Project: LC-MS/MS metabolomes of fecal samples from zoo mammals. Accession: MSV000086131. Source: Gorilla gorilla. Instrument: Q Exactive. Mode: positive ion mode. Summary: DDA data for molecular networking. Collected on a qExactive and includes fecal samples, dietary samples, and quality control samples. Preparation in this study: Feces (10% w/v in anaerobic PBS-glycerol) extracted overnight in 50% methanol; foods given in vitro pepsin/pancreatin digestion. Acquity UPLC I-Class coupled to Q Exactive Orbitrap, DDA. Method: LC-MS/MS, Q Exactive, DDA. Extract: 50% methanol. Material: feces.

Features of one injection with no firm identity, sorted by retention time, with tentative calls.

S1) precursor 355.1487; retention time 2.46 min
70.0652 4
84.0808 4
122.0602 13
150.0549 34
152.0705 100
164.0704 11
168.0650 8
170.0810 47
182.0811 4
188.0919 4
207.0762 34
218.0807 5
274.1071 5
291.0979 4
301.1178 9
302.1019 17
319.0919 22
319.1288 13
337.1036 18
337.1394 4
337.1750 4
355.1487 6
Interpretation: Likely formula C16H22N2O7 ([M+H]+, ion C16H23N2O7+). Confidence 0.73.
Annotated peaks: 84.0808: C5H10N+ | 122.0602: C7H8NO+ | 150.0549: C8H8NO2+ | 152.0705: C8H10NO2+ | 164.0704: C9H10NO2+ | 168.0650: C8H10NO3+ | 170.0810: C8H12NO3+ | 207.0762: C10H11N2O3+ | 218.0807: C12H12NO3+ | 274.1071: C15H16NO4+ (CH7NO3 lost) | 291.0979: C14H15N2O5+ (C2H8O2 lost) | 301.1178: C16H17N2O4+ (3 H2O lost) | 302.1019: C16H16NO5+ (2 H2O + NH3 lost) | 319.1288: C16H19N2O5+ (2 H2O lost) | 337.1394: C16H21N2O6+ (H2O lost) | 355.1487: C16H23N2O7+ (precursor)

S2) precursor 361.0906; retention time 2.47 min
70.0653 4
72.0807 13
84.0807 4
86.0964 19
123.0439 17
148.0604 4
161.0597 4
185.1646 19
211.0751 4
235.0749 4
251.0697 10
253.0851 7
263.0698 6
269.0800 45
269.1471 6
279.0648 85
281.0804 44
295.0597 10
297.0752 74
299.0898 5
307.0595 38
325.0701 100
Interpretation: Mass differences fit 2 H2O to 325.0701, 3 H2O to 307.0595, CH2O2 + H2O to 297.0752. By mass alone: 123.0439 C7H7O2+, 86.0964 C5H12N+, 72.0807 C4H10N+. Commonly read as 86.0964 (leucine or isoleucine immonium), though other structures fit. No confident formula. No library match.

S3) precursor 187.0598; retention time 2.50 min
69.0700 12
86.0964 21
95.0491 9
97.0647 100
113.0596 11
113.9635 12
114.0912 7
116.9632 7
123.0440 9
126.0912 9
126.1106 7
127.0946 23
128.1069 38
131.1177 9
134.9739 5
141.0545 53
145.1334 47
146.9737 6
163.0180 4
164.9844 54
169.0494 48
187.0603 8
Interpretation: Mass differences fit H2O to 169.0494, CH2O2 to 141.0545, C2H2O3 to 113.0596. By mass alone: 169.0494 C8H9O4+, 141.0545 C7H9O3+, 123.0440 C7H7O2+, 113.0596 C6H9O2+, 97.0647 C6H9O+, 95.0491 C6H7O+, 69.0700 C5H9+. No confident formula. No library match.

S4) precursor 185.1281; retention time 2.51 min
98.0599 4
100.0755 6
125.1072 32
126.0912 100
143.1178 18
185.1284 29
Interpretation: Likely N-[3-(2-oxopyrrolidin-1-yl)propyl]acetamide, CC(=O)NCCCN1CCCC1=O (C9H16N2O2, [M+H]+). Likely class: Pyrrolidines. Confidence 0.75.
Annotated peaks: 98.0599: C5H8NO+ (C4H9NO lost) | 100.0755: C5H10NO+ (C4H7NO lost) | 125.1072: C7H13N2+ (C2H4O2 lost) | 126.0912: C7H12NO+ from *CCCN1CCCC1=O | 143.1178: C7H15N2O+ (C2H2O lost) | 185.1284: C9H17N2O2+ (precursor)
Possible structures for C9H16N2O2 [M+H]+ (probability): N-[3-(2-oxopyrrolidin-1-yl)propyl]acetamide, CC(=O)NCCCN1CCCC1=O: 0.75 | other: 0.25

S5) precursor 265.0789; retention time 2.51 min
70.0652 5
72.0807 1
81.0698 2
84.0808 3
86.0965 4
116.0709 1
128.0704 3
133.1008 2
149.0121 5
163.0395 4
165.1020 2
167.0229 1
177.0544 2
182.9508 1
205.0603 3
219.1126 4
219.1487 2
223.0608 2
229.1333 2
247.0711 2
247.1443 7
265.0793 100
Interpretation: The ion is C10H14N2NaO5+. Another ion of the same compound would help confirm this. Confidence 0.92.
Annotated peaks: 70.0652: C4H8N+ | 72.0807: C4H10N+ | 81.0698: C6H9+ | 84.0808: C5H10N+ | 86.0965: C5H12N+ | 116.0709: C5H10NO2+ | 128.0704: C6H10NO2+ | 133.1008: C10H13+ | 163.0395: C9H7O3+ | 177.0544: C10H9O3+ (H5N2NaO2 lost) | 205.0603: C10H9N2O3+ (H5NaO2 lost) | 265.0793: C10H14N2NaO5+ (precursor)

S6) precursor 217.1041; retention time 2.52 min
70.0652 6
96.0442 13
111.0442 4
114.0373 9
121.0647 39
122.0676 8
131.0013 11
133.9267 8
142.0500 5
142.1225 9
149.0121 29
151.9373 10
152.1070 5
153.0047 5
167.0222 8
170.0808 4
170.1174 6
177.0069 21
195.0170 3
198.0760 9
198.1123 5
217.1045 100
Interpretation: By mass alone: 170.0808 C8H12NO3+, 152.1070 C9H14NO+, 142.0500 C6H8NO3+, 96.0442 C5H6NO+. No confident formula. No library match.

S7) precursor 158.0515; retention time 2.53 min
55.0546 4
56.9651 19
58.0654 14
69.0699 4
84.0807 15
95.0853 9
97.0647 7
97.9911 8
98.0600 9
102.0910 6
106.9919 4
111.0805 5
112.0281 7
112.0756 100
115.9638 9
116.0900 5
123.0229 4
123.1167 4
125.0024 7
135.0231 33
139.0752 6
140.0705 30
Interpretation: By mass alone: 112.0756 C6H10NO+, 98.0600 C5H8NO+, 97.0647 C6H9O+, 84.0807 C5H10N+. No confident formula. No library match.

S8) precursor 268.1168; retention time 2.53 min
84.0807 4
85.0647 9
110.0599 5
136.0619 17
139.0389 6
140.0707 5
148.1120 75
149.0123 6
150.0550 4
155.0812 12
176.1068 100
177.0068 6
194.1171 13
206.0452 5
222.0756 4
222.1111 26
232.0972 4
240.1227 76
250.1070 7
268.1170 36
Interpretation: Likely formula C13H17NO5 ([M+H]+, ion C13H18NO5+). Confidence 0.87.
Annotated peaks: 85.0647: C5H9O+ | 110.0599: C6H8NO+ | 139.0389: C7H7O3+ | 140.0707: C7H10NO2+ | 148.1120: C10H14N+ | 176.1068: C11H14NO+ (C2H4O4 lost) | 194.1171: C11H16NO2+ (C2H2O3 lost) | 206.0452: C10H8NO4+ (C3H10O lost) | 240.1227: C12H18NO4+ (CO lost) | 250.1070: C13H16NO4+ (H2O lost) | 268.1170: C13H18NO5+ (precursor)
